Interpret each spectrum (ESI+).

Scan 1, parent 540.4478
89.0599	100
133.0862	68
177.1129	13
327.2018	29	C14H31O8+
-> [M+NH4]+ of C28H58O8; a weak lead is CCCCCCCCCCCCCCOCCOCCOCCOCCOCCOCCOCCO or something close to it. Class: Organooxygen compounds. Estimated probability 0.60. It comes off at 458 s.
Possible structures for C28H58O8 [M+NH4]+ (probability): CCCCCCCCCCCCCCOCCOCCOCCOCCOCCOCCOCCO: 0.60; something else: 0.40

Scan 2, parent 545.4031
71.0495	13	C4H7O+
81.0701	8	C6H9+
95.0856	9	C7H11+
98.9843	12
104.1071	9
136.9999	9
155.0109	44
207.0421	24
211.0370	16
545.4019	100	precursor
-> [M+Na]+ of C28H58O8; a weak lead is CCCCCCCCCCCCCCOCCOCCOCCOCCOCCOCCOCCO or something close to it. Class: Organooxygen compounds. This ion alone may not settle the call. Estimated probability 0.56. It comes off at 459 s.

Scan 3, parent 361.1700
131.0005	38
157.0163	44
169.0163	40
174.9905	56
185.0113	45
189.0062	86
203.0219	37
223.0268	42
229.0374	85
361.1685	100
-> Probably not a sample metabolite as such: nickel adduct ion, NiC17H35O2S+. Estimated probability 0.69. It comes off at 461 s.

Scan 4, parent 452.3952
62.9819	4
89.0599	100
124.9380	5
129.0676	4
133.0863	69
151.0964	5	C6H15O4+
177.1129	9
239.1497	59	C10H23O6+
269.9500	5
421.2107	17
-> [M+NH4]+ of C24H50O6; probably CCCCCCCCCCCCCCOCCOCCOCCOCCOCCO or a near isomer. Class: Organooxygen compounds. Estimated probability 0.73. It comes off at 462 s.
Possible structures for C24H50O6 [M+NH4]+ (probability): CCCCCCCCCCCCCCOCCOCCOCCOCCOCCO: 0.73; something else: 0.27

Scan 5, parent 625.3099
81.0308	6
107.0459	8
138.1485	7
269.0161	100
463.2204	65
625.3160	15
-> Ranked ion formulas (unconfirmed): C32H46N2NaO9+ (90% of fragment height). It comes off at 463 s.

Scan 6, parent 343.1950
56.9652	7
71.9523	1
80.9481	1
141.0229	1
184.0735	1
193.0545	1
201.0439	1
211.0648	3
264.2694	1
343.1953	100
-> No annotation. It comes off at 463 s.

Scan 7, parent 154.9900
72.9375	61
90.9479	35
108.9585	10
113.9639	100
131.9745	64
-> Likely inorganic or metal-containing ion. Estimated probability 0.80. It comes off at 463 s.

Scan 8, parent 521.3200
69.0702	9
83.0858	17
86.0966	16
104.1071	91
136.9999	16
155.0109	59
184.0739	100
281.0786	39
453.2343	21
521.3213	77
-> Small ions: 104.1071 C5H14NO+, 86.0966 C5H12N+, 83.0858 C6H11+, 69.0702 C5H9+. Possible markers: 104.1071 (choline). It comes off at 465 s.

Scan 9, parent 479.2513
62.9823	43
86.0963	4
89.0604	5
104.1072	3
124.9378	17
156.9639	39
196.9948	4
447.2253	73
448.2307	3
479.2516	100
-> Precursor loses CH4O to 447.2253. Small ions: 89.0604 C4H9O2+, 86.0963 C5H12N+. It comes off at 465 s.

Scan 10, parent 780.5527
81.0702	9	C6H9+
86.0967	57	C5H12N+
97.0644	6	C6H9O+
146.9822	100	C2H5NaO4P+
228.8404	7
255.8438	7
575.5056	8	C37H67O4+
589.5386	7
597.4880	36
653.6235	7
-> Ion C42H80NNaO8P+, likely [M+Na]+ of C42H80NO8P; structure open. Class: Glycerophospholipids. Estimated probability 0.75. It comes off at 465 s.

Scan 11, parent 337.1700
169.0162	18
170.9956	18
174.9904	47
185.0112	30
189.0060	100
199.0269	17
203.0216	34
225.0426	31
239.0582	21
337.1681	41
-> Probably not a sample metabolite as such: nickel adduct ion, NiC15H35O2S+. Estimated probability 0.66. It comes off at 466 s.

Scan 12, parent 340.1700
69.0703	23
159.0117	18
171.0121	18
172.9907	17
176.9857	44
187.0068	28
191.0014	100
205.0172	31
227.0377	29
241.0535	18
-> Small ions: 69.0703 C5H9+. It comes off at 466 s.

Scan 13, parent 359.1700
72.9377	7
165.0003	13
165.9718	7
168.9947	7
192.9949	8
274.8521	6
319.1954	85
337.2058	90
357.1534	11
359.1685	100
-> Probably not a sample metabolite as such: iron adduct ion, FeC17H35O2S+. Estimated probability 0.53. It comes off at 466 s.

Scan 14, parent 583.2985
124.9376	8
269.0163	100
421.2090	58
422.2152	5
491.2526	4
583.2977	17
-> Ranked ion formulas (unconfirmed): C25H48N2O11P+ (66% of fragment height). It comes off at 467 s.

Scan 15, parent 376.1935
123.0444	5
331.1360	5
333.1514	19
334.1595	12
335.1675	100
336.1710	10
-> Small ions: 123.0444 C7H7O2+. Ranked ion formulas (unconfirmed): C21H30NO3S+ (66% of fragment height). It comes off at 467 s.

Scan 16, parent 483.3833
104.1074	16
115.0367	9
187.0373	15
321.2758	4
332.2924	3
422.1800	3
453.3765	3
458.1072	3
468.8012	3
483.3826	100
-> Small ions: 104.1074 C5H14NO+. Possible markers: 104.1074 (choline). It comes off at 468 s.

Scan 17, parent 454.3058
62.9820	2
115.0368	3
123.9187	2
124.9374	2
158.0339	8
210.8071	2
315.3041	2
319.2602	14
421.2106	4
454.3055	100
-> Ranked ion formulas (unconfirmed): C23H46NNaO4P+ (46% of fragment height). It comes off at 470 s.

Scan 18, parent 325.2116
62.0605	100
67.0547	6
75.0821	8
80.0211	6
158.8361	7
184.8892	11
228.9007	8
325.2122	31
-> Small ions: 67.0547 C5H7+, 62.0605 C2H8NO+. Ranked ion formulas (unconfirmed): C17H29N2O4+ (47% of fragment height). It comes off at 471 s.

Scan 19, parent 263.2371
67.0547	26	C5H7+
81.0702	49	C6H9+
95.0857	44	C7H11+
109.1015	36	C8H13+
119.0858	13	C9H11+
121.1014	17	C9H13+
123.1170	21	C9H15+
133.1015	17	C10H13+
245.2268	41	C18H29+ loss of H2O
263.2372	100	precursor
-> Composition C18H31O+; not identified further. Class: Fatty Acyls. Estimated probability 1.00. It comes off at 471 s.

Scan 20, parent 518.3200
86.0967	17	C5H12N+
104.1072	100	C5H14NO+
146.9818	25	C2H5NaO4P+
176.9929	13	C3H7NaO5P+
459.2500	44	C21H41NaO7P+ loss of C3H9N
518.3198	4	precursor
-> Probably LPC 16:0, C24H50NO7P, as [M+Na]+. Estimated probability 0.71. It comes off at 472 s.

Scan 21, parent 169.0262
57.0340	5	C3H5O+
104.9520	7
113.0001	100	CH6O4P+ loss of C3H4O
117.9597	44
118.9603	4
118.9677	21
119.9573	14
120.9650	4
135.9705	19
169.0265	27	precursor
-> Ion C4H10O5P+, likely [M+H]+ of C4H9O5P; structure open. Class: Organic phosphoric acids and derivatives. This scan alone may not settle the call. Estimated probability 0.84. It comes off at 472 s.
Possible structures for C4H9O5P [M+H]+ (probability): methyl oxiran-2-ylmethyl hydrogen phosphate, COP(=O)(O)OCC1CO1: 0.12; COP1(=O)OCC(O)CO1: 0.03; something else: 0.85

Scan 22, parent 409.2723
57.0341	6	C3H5O+
57.0704	5	C4H9+
69.0703	6	C5H9+
81.0700	5	C6H9+
83.0857	5	C6H11+
97.1016	14	C7H13+
113.0002	78	CH6O4P+
169.0265	100	C4H10O5P+
-> Ion C20H42O6P+, likely [M+H]+ of C20H41O6P; structure open. Estimated probability 0.90. It comes off at 474 s.
Possible structures for C20H41O6P [M+H]+ (probability): CCCCCCCCCCCCCCCC1OCC(COP(=O)(O)OC)O1 (in silico): 0.19; something else: 0.81

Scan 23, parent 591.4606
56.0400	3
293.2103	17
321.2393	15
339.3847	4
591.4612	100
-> Tentative composition C34H64NaO6+. It comes off at 476 s.

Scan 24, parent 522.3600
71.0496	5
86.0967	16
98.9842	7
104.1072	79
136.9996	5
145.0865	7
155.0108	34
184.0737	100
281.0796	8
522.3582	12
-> Small ions: 145.0865 C7H13O3+, 104.1072 C5H14NO+, 86.0967 C5H12N+, 71.0496 C4H7O+. Possible markers: 104.1072 (choline). It comes off at 477 s.

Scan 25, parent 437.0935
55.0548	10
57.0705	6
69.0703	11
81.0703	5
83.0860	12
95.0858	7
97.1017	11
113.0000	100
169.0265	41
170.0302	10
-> Small ions: 97.1017 C7H13+, 95.0858 C7H11+, 83.0860 C6H11+, 69.0703 C5H9+, 57.0705 C4H9+, 55.0548 C4H7+. It comes off at 478 s.

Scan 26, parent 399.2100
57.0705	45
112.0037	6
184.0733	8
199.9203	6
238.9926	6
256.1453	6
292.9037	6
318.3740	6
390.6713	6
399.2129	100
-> Small ions: 112.0037 C4H2NO3+, 57.0705 C4H9+. It comes off at 479 s.

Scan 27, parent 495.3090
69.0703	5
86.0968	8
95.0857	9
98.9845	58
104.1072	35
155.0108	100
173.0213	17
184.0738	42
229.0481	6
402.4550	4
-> Small ions: 104.1072 C5H14NO+, 95.0857 C7H11+, 86.0968 C5H12N+, 69.0703 C5H9+. Possible markers: 104.1072 (choline). It comes off at 479 s.

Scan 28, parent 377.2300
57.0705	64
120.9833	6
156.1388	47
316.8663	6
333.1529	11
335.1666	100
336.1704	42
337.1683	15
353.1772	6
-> Tentative composition C20H34NaO5+. This ion alone may not settle the call. Some main peaks are unassigned, so the spectrum may be mixed. It comes off at 481 s.

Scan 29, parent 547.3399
71.0496	23	C4H7O+
81.0703	23	C6H9+
95.0857	28	C7H11+
98.9845	14	H4O4P+
104.1073	18
137.0000	26	C3H6O4P+
145.0862	58	C7H13O3+
155.0107	100	C3H8O5P+
211.0376	19	C6H12O6P+
281.0788	66	C10H18O7P+
-> Ion C28H52O8P+, likely [M+H]+ of C28H51O8P; structure open. Class: Glycerophospholipids. Estimated probability 0.85. It comes off at 483 s.

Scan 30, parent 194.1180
58.0657	17	C3H8N+
135.0444	58	C8H7O2+ loss of C3H9N
194.1180	100	precursor
-> [M]+ of C11H16NO2; best candidate, uncertain: (4-carboxyphenyl)methyl-trimethylazanium, C[N+](C)(C)Cc1ccc(C(=O)O)cc1. Estimated probability 0.58. It comes off at 483 s.
Possible structures for C11H16NO2 [M]+ (probability): (4-carboxyphenyl)methyl-trimethylazanium, C[N+](C)(C)Cc1ccc(C(=O)O)cc1: 0.58; (3-carboxyphenyl)methyl-trimethylazanium, C[N+](C)(C)Cc1cccc(C(=O)O)c1: 0.06; something else: 0.36

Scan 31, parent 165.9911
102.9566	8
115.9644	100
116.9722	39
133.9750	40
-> Likely inorganic or metal-containing ion. Estimated probability 0.80. It comes off at 485 s.

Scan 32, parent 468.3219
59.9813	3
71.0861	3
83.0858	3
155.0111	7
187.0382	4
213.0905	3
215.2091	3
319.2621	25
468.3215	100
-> Small ions: 83.0858 C6H11+, 71.0861 C5H11+. It comes off at 486 s.

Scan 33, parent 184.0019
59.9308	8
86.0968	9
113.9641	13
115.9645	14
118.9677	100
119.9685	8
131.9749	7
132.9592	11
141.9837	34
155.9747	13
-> Likely inorganic or metal-containing ion. Estimated probability 0.80. It comes off at 486 s.

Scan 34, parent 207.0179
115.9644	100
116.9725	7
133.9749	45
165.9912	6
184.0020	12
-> Likely inorganic or metal-containing ion. This scan alone may not settle the call. Estimated probability 0.78. It comes off at 486 s.

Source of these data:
Sample origin: Mus musculus
Mass spectrometer: Q Exactive
Run details: material: caecum; method: reverse phase C18, positive ESI, Q Exactive; extract: methanol-water (1:1)
Data set: ABX 3D Mouse Plates 1-16
